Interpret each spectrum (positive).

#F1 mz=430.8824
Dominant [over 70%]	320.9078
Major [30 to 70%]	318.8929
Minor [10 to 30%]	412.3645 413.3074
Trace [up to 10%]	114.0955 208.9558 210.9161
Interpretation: Reads as inorganic or metal-containing ion. This scan alone may not settle the call. (p = 0.78). tR 617 s.

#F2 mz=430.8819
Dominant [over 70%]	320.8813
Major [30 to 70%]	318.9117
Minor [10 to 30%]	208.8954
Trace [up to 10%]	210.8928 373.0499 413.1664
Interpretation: Reads as inorganic or metal-containing ion. (p = 0.80). tR 472 s.

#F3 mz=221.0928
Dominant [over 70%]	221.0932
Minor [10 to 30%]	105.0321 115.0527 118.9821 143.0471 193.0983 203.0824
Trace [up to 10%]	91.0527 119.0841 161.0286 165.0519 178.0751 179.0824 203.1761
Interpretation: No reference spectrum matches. No confident formula. Losses from the precursor: H2O to 203.0824, CO to 193.0983. tR 481 s.

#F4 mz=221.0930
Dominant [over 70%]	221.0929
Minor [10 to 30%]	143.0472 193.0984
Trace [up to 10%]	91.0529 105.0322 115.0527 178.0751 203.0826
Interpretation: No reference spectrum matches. Ranked ion formulas (unconfirmed): C14H14NaO+, score 0.12. Losses from the precursor: H2O to 203.0826, CO to 193.0984, C6H6 to 143.0472. tR 583 s.

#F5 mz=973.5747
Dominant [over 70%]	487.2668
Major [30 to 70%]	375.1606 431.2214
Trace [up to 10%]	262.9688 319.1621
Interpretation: Ion formula probably C54H82N2NaO12+. This scan alone may not settle the call. (p = 0.67). tR 841 s.
Fragment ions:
- 319.1621 C15H24N2NaO4+

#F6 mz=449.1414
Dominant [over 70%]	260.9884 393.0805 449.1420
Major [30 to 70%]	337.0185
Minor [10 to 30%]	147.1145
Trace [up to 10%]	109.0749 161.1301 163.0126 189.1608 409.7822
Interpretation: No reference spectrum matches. Ranked ion formulas (unconfirmed): C20H26NaO10+, score 0.60. If right, neutral C20H26O10, [M+Na]+. If C20H26NaO10+: assigned ions: 393.0805 C16H18NaO10+, 337.0185 C12H10NaO10+, 260.9884 C8H5O10+. tR 703 s.

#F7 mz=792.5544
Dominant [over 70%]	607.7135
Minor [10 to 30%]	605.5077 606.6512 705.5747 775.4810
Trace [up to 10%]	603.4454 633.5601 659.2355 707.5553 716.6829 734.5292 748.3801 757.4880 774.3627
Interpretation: Ion formula probably C45H79NO8P+. Some main peaks are unassigned, so the spectrum may be mixed. tR 496 s.

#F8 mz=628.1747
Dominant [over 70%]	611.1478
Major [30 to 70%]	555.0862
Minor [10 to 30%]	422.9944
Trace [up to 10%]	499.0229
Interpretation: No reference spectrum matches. Ranked ion formulas (unconfirmed): C29H30N3O13+, score 0.18; C33H30N3O8S+, score 0.16. Losses from the precursor: NH3 to 611.1478. tR 561 s.

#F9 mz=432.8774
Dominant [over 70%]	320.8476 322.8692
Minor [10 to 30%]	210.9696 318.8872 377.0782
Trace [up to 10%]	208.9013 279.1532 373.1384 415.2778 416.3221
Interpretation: Reads as inorganic or metal-containing ion. This scan alone may not settle the call. (p = 0.75). tR 679 s.

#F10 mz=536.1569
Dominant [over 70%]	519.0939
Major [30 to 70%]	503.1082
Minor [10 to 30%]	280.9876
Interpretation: Reads as siloxane background ion. This scan alone may not settle the call. (p = 0.93). tR 440 s.

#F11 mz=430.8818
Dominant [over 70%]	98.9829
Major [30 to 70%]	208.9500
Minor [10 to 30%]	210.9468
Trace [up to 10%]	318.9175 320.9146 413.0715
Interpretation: Reads as inorganic or metal-containing ion. (p = 0.80). tR 539 s.

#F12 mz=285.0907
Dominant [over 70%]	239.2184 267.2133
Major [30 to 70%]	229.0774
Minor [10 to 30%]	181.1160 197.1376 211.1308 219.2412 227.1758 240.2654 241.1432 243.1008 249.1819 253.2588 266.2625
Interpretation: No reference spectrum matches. No confident formula. tR 624 s.

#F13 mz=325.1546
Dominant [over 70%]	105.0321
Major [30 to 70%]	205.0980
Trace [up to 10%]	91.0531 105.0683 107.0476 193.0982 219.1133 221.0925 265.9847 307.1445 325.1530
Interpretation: Ion formula probably C19H21N2O3+. This scan alone may not settle the call. tR 574 s.

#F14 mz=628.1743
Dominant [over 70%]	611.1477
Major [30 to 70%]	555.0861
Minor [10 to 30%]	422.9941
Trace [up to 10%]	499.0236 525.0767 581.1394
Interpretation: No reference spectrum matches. Ranked ion formulas (unconfirmed): C29H30N3O13+, score 0.14. Losses from the precursor: NH3 to 611.1477. tR 496 s.

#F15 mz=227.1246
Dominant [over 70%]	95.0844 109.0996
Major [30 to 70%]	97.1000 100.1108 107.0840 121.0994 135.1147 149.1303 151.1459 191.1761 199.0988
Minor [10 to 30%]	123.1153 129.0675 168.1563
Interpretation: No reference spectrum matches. No confident formula. tR 523 s.

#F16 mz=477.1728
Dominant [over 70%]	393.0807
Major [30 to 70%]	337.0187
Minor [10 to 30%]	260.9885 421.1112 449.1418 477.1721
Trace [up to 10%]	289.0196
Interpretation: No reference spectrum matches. No confident formula. Losses from the precursor: C2H4 to 449.1418, C4H8 to 421.1112. tR 647 s.

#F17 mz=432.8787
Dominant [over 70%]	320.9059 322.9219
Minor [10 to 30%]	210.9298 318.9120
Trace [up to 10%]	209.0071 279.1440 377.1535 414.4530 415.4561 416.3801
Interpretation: Reads as inorganic or metal-containing ion. (p = 0.80). tR 542 s.

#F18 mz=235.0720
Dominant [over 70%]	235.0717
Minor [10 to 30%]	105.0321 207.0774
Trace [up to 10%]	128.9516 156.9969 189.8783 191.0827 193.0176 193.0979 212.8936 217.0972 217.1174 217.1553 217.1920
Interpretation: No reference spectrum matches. No confident formula. Losses from the precursor: CO to 207.0774, CO2 to 191.0827. tR 457 s.

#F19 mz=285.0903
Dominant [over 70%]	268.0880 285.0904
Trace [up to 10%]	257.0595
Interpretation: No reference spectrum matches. Ranked ion formulas (unconfirmed): C20H13O2+, score 0.64; C12H17N2O4S+, score 0.10. If right, neutral C20H12O2, [M+H]+. tR 529 s.

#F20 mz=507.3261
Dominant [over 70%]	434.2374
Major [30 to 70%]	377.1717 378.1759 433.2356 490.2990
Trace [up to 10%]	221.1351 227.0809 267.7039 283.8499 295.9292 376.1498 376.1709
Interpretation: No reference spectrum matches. Ranked ion formulas (unconfirmed): C24H47N2O9+, score 0.42. Losses from the precursor: NH3 to 490.2990. tR 836 s.

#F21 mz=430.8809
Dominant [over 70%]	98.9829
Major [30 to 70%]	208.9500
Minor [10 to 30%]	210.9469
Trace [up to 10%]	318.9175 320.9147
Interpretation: Reads as inorganic or metal-containing ion. (p = 0.80). tR 735 s.

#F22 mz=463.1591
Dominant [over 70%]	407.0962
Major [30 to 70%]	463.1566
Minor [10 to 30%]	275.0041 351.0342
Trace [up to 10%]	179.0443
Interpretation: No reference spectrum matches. Ranked ion formulas (unconfirmed): C22H24N4NaO6+, score 0.08. Losses from the precursor: C4H8 to 407.0962. tR 567 s.

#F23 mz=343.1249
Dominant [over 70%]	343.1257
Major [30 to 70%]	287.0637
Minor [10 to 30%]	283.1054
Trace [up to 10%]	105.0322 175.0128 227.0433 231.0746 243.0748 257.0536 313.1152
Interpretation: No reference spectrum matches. Ranked ion formulas (unconfirmed): C13H19N4O7+, score 0.11. tR 726 s.

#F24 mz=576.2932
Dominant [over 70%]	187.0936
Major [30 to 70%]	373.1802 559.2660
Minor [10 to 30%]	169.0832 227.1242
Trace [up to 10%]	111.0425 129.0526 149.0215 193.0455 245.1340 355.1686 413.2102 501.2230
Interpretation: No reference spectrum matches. Ranked ion formulas (unconfirmed): C32H43NNaO7+, score 0.45. Losses from the precursor: NH3 to 559.2660. tR 489 s.

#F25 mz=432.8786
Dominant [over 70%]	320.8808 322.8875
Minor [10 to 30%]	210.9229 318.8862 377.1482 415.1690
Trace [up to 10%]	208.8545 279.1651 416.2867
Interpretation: Reads as inorganic or metal-containing ion. This scan alone may not settle the call. (p = 0.73). tR 473 s.

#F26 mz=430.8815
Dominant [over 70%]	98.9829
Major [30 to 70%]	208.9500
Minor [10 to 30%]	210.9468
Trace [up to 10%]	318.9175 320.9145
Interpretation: Reads as inorganic or metal-containing ion. (p = 0.80). tR 673 s.

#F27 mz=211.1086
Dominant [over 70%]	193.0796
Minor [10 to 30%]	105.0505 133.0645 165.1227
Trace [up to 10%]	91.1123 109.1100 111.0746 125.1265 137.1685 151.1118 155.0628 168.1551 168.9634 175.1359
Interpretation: Ion formula probably C8H20O4P+. This scan alone may not settle the call. Some main peaks are unassigned, so the spectrum may be mixed. tR 631 s.

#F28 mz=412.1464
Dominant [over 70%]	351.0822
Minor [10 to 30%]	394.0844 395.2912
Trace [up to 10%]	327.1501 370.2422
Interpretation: Tentatively Ibiglustat, CC(C)(NC(=O)OC1CN2CCC1CC2)c1csc(-c2ccc(F)cc2)n1 (C20H24FN3O2S, [M+Na]+). (p = 0.56). tR 609 s.
Fragment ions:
- 351.0822 C19H17FNaO2S+ (CH7N3 lost)

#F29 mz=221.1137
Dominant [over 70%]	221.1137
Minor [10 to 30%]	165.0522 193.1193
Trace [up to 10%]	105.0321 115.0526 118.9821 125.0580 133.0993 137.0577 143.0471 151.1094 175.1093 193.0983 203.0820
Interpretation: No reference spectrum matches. No confident formula. Losses from the precursor: CO to 193.1193, CH2O2 to 175.1093, C4H8 to 165.0522. tR 659 s.

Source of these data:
Species: Homo sapiens
MS platform: LTQ Orbitrap Velos
Sample metadata: method: lipidomics LC-MS/MS, positive mode, C18 column, LTQ Orbitrap Velos; treatment: pandemic H1N1 influenza virus (Cal04); time: 48 h; material: cultured lung cells, lipid extract; extract: MPLEx chloroform/methanol, organic phase (lipids); strain: Calu-3
Project: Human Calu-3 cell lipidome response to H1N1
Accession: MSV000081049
